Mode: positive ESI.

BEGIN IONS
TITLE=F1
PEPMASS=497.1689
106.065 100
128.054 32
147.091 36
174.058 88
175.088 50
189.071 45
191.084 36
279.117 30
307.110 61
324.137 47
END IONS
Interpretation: Reads as calcium adduct ion (CaC17H35N3O9S+). tR 1.8 min.

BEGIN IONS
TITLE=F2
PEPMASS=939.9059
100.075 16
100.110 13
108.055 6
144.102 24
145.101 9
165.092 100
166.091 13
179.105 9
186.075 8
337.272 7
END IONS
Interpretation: Low-mass fragments fit 145.101 C11H13+. tR 4.5 min.

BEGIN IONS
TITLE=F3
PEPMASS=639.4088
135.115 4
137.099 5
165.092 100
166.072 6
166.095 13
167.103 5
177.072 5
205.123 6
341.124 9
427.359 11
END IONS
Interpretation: Likely formula C35H58O10 ([M+H]+, ion C35H59O10+). This scan alone may not settle the call. tR 3.1 min.
Fragment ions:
m/z 427.359 C29H47O2+
m/z 341.124 C16H21O8+
m/z 205.123 C13H17O2+
m/z 165.092 C10H13O2+

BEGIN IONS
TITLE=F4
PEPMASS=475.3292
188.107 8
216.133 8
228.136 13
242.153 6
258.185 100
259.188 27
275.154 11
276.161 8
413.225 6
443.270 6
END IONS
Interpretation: Best ion formula, uncertain: C31H43N2O2+. This scan alone may not settle the call. tR 6.8 min.
Fragment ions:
m/z 275.154 C19H19N2+
m/z 258.185 C17H24NO+
m/z 242.153 C16H20NO+
m/z 228.136 C15H18NO+
m/z 188.107 C12H14NO+

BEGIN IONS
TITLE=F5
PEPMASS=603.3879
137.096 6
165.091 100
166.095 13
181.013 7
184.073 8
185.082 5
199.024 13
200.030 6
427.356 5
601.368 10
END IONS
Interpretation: Best ion formula, uncertain: C35H55O8+. This scan alone may not settle the call. tR 3.7 min.
Fragment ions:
m/z 427.356 C29H47O2+ (loss of C6H8O6)
m/z 199.024 C8H7O6+
m/z 185.082 C9H13O4+
m/z 181.013 C8H5O5+
m/z 165.091 C10H13O2+
m/z 137.096 C9H13O+

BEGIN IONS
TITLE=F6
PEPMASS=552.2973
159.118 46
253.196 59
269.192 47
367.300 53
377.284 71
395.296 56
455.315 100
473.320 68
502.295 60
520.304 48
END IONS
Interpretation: Formula candidates: C27H47NNaO7S+ (score 0.15, explains 95%). tR 2.3 min.

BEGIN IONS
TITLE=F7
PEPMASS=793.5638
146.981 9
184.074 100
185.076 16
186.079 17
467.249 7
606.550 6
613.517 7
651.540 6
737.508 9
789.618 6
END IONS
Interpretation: Not annotated. tR 6.2 min.

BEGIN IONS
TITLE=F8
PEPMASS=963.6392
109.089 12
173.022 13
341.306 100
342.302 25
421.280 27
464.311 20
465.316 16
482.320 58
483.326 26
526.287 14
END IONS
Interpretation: Best ion formula, uncertain: C46H97N2O14P2+. This scan alone may not settle the call. tR 4.3 min.
Fragment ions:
m/z 342.302 C20H40NO3+

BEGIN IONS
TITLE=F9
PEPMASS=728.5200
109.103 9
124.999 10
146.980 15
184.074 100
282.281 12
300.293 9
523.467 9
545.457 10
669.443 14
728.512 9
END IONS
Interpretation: Likely formula C40H74NO8P ([M+H]+, ion C40H75NO8P+). Class: Glycerophospholipids. tR 7.1 min.
Fragment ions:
m/z 669.443 C37H66O8P+ (loss of C3H9N)
m/z 545.457 C35H61O4+ (loss of C5H14NO4P)
m/z 282.281 C18H36NO+
m/z 124.999 C2H6O4P+

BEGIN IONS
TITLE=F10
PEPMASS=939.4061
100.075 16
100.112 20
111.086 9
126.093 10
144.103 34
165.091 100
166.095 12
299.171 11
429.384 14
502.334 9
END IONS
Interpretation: Low-mass fragments fit 144.103 C7H14NO2+, 100.112 C6H14N+. tR 4.5 min.

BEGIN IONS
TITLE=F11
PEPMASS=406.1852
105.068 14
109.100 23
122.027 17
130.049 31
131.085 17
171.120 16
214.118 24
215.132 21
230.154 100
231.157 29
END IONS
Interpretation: Best ion formula, uncertain: C21H28NO7+. tR 2.3 min.
Fragment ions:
m/z 230.154 C15H20NO+ (loss of C6H8O6)
m/z 131.085 C10H11+
m/z 130.049 C5H8NO3+
m/z 109.100 C8H13+

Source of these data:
Organism or sample type: Mus musculus
MS platform: impact
Run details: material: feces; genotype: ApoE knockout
Title: ApoE-Knockout Mice Hypoxia Antibiotics
